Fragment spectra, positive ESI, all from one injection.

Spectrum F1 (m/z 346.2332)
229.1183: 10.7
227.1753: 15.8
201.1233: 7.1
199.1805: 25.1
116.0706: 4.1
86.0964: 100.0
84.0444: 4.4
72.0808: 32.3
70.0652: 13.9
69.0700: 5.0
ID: [M+H]+ of C16H31N3O5; a weak lead is Leu-Leu-Thr, CC(C)CC(N)C(=O)NC(CC(C)C)C(=O)NC(C(=O)O)C(C)O or something close to it. Likely class: Polypeptides. RT 2.1 min.
Peak formulas, by exact mass: m/z 69.0700 C5H9+; m/z 70.0652 C4H8N+; m/z 72.0808 C4H10N+; m/z 84.0444 C4H6NO+; m/z 86.0964 C5H12N+; m/z 116.0706 C5H10NO2+; m/z 199.1805 C11H23N2O+; m/z 201.1233 C9H17N2O3+; m/z 227.1753 C12H23N2O2+; m/z 229.1183 C10H17N2O4+

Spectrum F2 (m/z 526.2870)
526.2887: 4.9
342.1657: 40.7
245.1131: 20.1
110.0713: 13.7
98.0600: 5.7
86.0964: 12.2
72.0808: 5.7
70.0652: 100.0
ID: [M+H]+ of C24H39N5O8; a weak lead is CCC(C)C(N)C(=O)NC(C)C(=O)N1CCCC1C(=O)N1CCCC1C(=O)NC(CCC(=O)O)C(=O)O or something close to it. Likely class: Polypeptides. RT 2.1 min.
Candidates for C24H39N5O8 [M+H]+, with the chance of each: CCC(C)C(N)C(=O)NC(C)C(=O)N1CCCC1C(=O)N1CCCC1C(=O)NC(CCC(=O)O)C(=O)O 0.21; CC(C)CC(N)C(=O)NC(C)C(=O)N1CCCC1C(=O)N1CCCC1C(=O)NC(CCC(=O)O)C(=O)O (in silico) 0.03; something else 0.76
Peak formulas, by exact mass: m/z 70.0652 C4H8N+; m/z 72.0808 C4H10N+; m/z 86.0964 C5H12N+; m/z 98.0600 C5H8NO+; m/z 110.0713 C5H8N3+; m/z 245.1131 C10H17N2O5+; m/z 342.1657 C15H24N3O6+; m/z 526.2887 C24H40N5O8+ precursor

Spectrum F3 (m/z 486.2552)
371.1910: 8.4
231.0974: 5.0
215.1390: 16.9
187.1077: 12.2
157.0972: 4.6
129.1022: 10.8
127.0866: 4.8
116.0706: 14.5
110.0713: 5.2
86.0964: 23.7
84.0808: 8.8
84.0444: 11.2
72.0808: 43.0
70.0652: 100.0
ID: Ion formula probably C21H36N5O8+. This ion alone may not settle the call. RT 2.1 min.
Peak formulas, by exact mass: m/z 70.0652 C4H8N+; m/z 72.0808 C4H10N+; m/z 84.0444 C4H6NO+; m/z 84.0808 C5H10N+; m/z 86.0964 C5H12N+; m/z 110.0713 C5H8N3+; m/z 116.0706 C5H10NO2+; m/z 127.0866 C6H11N2O+; m/z 129.1022 C6H13N2O+; m/z 157.0972 C7H13N2O2+; m/z 187.1077 C8H15N2O3+; m/z 215.1390 C10H19N2O3+; m/z 231.0974 C9H15N2O5+

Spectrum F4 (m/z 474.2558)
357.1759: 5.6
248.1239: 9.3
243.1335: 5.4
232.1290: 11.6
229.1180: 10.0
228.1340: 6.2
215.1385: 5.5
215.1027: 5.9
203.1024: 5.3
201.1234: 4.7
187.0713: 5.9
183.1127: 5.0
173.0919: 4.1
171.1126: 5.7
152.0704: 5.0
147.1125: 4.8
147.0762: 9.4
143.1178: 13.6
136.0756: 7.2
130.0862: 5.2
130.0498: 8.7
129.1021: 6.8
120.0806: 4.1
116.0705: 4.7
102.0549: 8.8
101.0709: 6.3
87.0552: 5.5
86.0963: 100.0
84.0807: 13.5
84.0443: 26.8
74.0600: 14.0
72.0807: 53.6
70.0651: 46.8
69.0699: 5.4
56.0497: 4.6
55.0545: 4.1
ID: Likely formula C20H35N5O8 ([M+H]+, ion C20H36N5O8+). RT 2.1 min.
Peak formulas, by exact mass: m/z 55.0545 C4H7+; m/z 56.0497 C3H6N+; m/z 69.0699 C5H9+; m/z 70.0651 C4H8N+; m/z 72.0807 C4H10N+; m/z 74.0600 C3H8NO+; m/z 84.0443 C4H6NO+; m/z 84.0807 C5H10N+; m/z 86.0963 C5H12N+; m/z 87.0552 C3H7N2O+; m/z 101.0709 C4H9N2O+; m/z 102.0549 C4H8NO2+; m/z 116.0705 C5H10NO2+; m/z 120.0806 C8H10N+; m/z 129.1021 C6H13N2O+; m/z 130.0498 C5H8NO3+; m/z 130.0862 C6H12NO2+; m/z 136.0756 C8H10NO+; m/z 143.1178 C7H15N2O+; m/z 147.0762 C5H11N2O3+; m/z 147.1125 C6H15N2O2+; m/z 152.0704 C8H10NO2+; m/z 171.1126 C8H15N2O2+; m/z 173.0919 C7H13N2O3+; m/z 183.1127 C9H15N2O2+; m/z 187.0713 C7H11N2O4+; m/z 201.1234 C9H17N2O3+; m/z 203.1024 C8H15N2O4+; m/z 215.1027 C9H15N2O4+; m/z 215.1385 C10H19N2O3+; m/z 228.1340 C10H18N3O3+; m/z 229.1180 C10H17N2O4+; m/z 232.1290 C9H18N3O4+; m/z 243.1335 C11H19N2O4+; m/z 248.1239 C9H18N3O5+; m/z 357.1759 C15H25N4O6+

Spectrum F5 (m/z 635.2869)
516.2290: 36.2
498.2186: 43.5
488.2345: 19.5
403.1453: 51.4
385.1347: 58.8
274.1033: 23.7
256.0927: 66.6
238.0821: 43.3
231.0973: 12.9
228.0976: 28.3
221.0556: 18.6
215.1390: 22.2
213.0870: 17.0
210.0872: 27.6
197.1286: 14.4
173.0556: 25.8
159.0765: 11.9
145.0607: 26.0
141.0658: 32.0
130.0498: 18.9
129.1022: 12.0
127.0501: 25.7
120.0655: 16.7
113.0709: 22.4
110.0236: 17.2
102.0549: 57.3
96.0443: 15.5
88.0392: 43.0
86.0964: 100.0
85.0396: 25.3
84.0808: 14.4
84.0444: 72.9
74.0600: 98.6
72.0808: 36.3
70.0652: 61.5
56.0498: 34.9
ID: Likely formula C25H42N6O13 ([M+H]+, ion C25H43N6O13+). RT 2.1 min.
Peak formulas, by exact mass: m/z 56.0498 C3H6N+; m/z 70.0652 C4H8N+; m/z 72.0808 C4H10N+; m/z 74.0600 C3H8NO+; m/z 84.0444 C4H6NO+; m/z 84.0808 C5H10N+; m/z 85.0396 C3H5N2O+; m/z 86.0964 C5H12N+; m/z 88.0392 C3H6NO2+; m/z 96.0443 C5H6NO+; m/z 102.0549 C4H8NO2+; m/z 110.0236 C5H4NO2+; m/z 113.0709 C5H9N2O+; m/z 120.0655 C4H10NO3+; m/z 127.0501 C5H7N2O2+; m/z 129.1022 C6H13N2O+; m/z 130.0498 C5H8NO3+; m/z 141.0658 C6H9N2O2+; m/z 145.0607 C5H9N2O3+; m/z 159.0765 C6H11N2O3+; m/z 173.0556 C6H9N2O4+; m/z 197.1286 C10H17N2O2+; m/z 210.0872 C9H12N3O3+; m/z 213.0870 C9H13N2O4+; m/z 215.1390 C10H19N2O3+; m/z 221.0556 C10H9N2O4+; m/z 228.0976 C9H14N3O4+; m/z 231.0973 C9H15N2O5+; m/z 238.0821 C10H12N3O4+; m/z 256.0927 C10H14N3O5+; m/z 274.1033 C10H16N3O6+; m/z 516.2290 C21H34N5O10+

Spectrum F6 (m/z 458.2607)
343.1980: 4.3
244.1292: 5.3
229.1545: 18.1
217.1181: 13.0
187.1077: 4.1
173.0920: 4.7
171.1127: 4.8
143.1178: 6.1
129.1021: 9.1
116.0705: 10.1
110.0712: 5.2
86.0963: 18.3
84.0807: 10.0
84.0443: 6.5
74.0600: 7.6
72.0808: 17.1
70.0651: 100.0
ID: Likely formula C20H35N5O7 ([M+H]+, ion C20H36N5O7+). Likely class: Polypeptides. RT 2.1 min.
Peak formulas, by exact mass: m/z 70.0651 C4H8N+; m/z 72.0808 C4H10N+; m/z 74.0600 C3H8NO+; m/z 84.0443 C4H6NO+; m/z 84.0807 C5H10N+; m/z 86.0963 C5H12N+; m/z 110.0712 C5H8N3+; m/z 116.0705 C5H10NO2+; m/z 129.1021 C6H13N2O+; m/z 143.1178 C7H15N2O+; m/z 171.1127 C8H15N2O2+; m/z 173.0920 C7H13N2O3+; m/z 187.1077 C8H15N2O3+; m/z 217.1181 C9H17N2O4+; m/z 229.1545 C11H21N2O3+; m/z 244.1292 C10H18N3O4+; m/z 343.1980 C15H27N4O5+

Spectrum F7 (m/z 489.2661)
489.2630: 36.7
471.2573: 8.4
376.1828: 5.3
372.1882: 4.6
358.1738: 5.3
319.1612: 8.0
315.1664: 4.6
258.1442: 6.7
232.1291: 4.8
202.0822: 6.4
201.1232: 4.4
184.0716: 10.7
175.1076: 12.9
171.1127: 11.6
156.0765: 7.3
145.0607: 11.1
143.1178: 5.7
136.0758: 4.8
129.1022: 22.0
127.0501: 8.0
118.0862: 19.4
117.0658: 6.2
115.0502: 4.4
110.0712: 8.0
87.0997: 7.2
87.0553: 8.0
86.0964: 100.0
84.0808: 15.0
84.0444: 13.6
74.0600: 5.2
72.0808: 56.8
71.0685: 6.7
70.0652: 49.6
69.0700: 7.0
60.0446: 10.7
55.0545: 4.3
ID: Ion formula probably C20H37N6O8+. This ion alone may not settle the call. RT 2.1 min.
Peak formulas, by exact mass: m/z 55.0545 C4H7+; m/z 60.0446 C2H6NO+; m/z 69.0700 C5H9+; m/z 70.0652 C4H8N+; m/z 72.0808 C4H10N+; m/z 74.0600 C3H8NO+; m/z 84.0444 C4H6NO+; m/z 84.0808 C5H10N+; m/z 86.0964 C5H12N+; m/z 87.0553 C3H7N2O+; m/z 110.0712 C5H8N3+; m/z 115.0502 C4H7N2O2+; m/z 117.0658 C4H9N2O2+; m/z 118.0862 C5H12NO2+; m/z 127.0501 C5H7N2O2+; m/z 129.1022 C6H13N2O+; m/z 136.0758 C8H10NO+; m/z 143.1178 C7H15N2O+; m/z 145.0607 C5H9N2O3+; m/z 156.0765 C6H10N3O2+; m/z 171.1127 C8H15N2O2+; m/z 175.1076 C7H15N2O3+; m/z 184.0716 C7H10N3O3+; m/z 201.1232 C9H17N2O3+; m/z 202.0822 C7H12N3O4+; m/z 232.1291 C9H18N3O4+; m/z 258.1442 C11H20N3O4+; m/z 315.1664 C13H23N4O5+; m/z 319.1612 C12H23N4O6+; m/z 372.1882 C15H26N5O6+; m/z 376.1828 C14H26N5O7+; m/z 471.2573 C20H35N6O7+ (H2O lost); m/z 489.2630 C20H37N6O8+ precursor

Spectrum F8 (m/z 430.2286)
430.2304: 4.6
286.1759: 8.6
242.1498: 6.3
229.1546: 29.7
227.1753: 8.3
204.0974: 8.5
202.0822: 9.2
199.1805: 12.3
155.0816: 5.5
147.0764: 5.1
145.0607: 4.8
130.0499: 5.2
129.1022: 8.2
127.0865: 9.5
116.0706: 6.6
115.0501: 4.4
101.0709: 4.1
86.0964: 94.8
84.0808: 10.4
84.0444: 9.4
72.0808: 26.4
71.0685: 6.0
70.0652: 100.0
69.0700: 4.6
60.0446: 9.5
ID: Likely formula C18H31N5O7 ([M+H]+, ion C18H32N5O7+). RT 2.1 min.
Peak formulas, by exact mass: m/z 60.0446 C2H6NO+; m/z 69.0700 C5H9+; m/z 70.0652 C4H8N+; m/z 72.0808 C4H10N+; m/z 84.0444 C4H6NO+; m/z 84.0808 C5H10N+; m/z 86.0964 C5H12N+; m/z 101.0709 C4H9N2O+; m/z 115.0501 C4H7N2O2+; m/z 116.0706 C5H10NO2+; m/z 127.0865 C6H11N2O+; m/z 129.1022 C6H13N2O+; m/z 130.0499 C5H8NO3+; m/z 145.0607 C5H9N2O3+; m/z 147.0764 C5H11N2O3+; m/z 155.0816 C7H11N2O2+; m/z 199.1805 C11H23N2O+; m/z 202.0822 C7H12N3O4+; m/z 204.0974 C7H14N3O4+; m/z 227.1753 C12H23N2O2+; m/z 229.1546 C11H21N2O3+; m/z 242.1498 C11H20N3O3+; m/z 286.1759 C13H24N3O4+; m/z 430.2304 C18H32N5O7+ precursor

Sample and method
Organism: Mus musculus
Instrument: Q Exactive
Study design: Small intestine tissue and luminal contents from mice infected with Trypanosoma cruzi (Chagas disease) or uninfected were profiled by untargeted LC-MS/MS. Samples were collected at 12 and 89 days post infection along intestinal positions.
Time: 89 days post infection
Treatment: Trypanosoma cruzi infection
Method: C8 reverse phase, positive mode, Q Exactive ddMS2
Material: small intestine contents
Data set: Mice GIMap Small-Intestine Positive
MassIVE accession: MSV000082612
